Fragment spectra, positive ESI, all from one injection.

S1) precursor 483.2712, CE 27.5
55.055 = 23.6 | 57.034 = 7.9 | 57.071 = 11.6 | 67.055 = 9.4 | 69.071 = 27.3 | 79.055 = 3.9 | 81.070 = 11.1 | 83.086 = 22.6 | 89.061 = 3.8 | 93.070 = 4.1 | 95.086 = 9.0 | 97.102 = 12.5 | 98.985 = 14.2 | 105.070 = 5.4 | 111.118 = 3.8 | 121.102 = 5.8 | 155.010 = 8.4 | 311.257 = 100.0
Composition C22H44O9P+; not identified further. Class: Glycerophospholipids. (p = 0.98).
Assigned peaks: 55.055 C4H7+; 57.034 C3H5O+; 57.071 C4H9+; 67.055 C5H7+; 69.071 C5H9+; 81.070 C6H9+; 83.086 C6H11+; 93.070 C7H9+; 95.086 C7H11+; 97.102 C7H13+; 98.985 H4O4P+; 105.070 C8H9+; 121.102 C9H13+; 155.010 C3H8O5P+

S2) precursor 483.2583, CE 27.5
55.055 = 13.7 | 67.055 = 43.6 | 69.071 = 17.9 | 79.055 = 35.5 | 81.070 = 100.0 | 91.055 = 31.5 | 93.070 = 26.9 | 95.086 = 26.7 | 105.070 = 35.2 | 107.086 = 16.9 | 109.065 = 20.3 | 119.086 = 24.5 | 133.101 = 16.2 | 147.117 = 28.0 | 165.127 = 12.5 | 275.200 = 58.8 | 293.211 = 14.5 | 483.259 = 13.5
Best ion formula, uncertain: C25H39O9+. (p = 0.81).
Assigned peaks: 55.055 C4H7+; 67.055 C5H7+; 69.071 C5H9+; 79.055 C6H7+; 81.070 C6H9+; 91.055 C7H7+; 93.070 C7H9+; 95.086 C7H11+; 105.070 C8H9+; 107.086 C8H11+; 109.065 C7H9O+; 119.086 C9H11+; 133.101 C10H13+; 147.117 C11H15+; 165.127 C11H17O+; 275.200 C18H27O2+; 293.211 C18H29O3+; 483.259 C25H39O9+ precursor

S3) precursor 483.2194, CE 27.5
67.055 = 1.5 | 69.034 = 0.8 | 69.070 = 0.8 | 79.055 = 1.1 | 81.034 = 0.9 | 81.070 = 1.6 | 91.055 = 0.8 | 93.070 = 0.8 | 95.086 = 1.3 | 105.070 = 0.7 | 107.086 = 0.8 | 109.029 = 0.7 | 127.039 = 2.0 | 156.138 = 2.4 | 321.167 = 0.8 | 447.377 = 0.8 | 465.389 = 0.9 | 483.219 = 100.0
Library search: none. Formula: undetermined. Precursor loses C6H10O5 to 321.167. Fragments with one fitting formula: 127.039 C6H7O3+, 109.029 C6H5O2+, 107.086 C8H11+, 105.070 C8H9+, 95.086 C7H11+, 93.070 C7H9+, 91.055 C7H7+, 81.070 C6H9+, 81.034 C5H5O+, 79.055 C6H7+, 69.070 C5H9+, 67.055 C5H7+. Commonly read as 91.055 (benzyl or tropylium), though other structures fit.

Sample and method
Organism listed for the study: Bombax ceiba
MS platform: Q Exactive
Project: Reference metabolome of Bombax ceiba, several tissues, redundant spectra removed
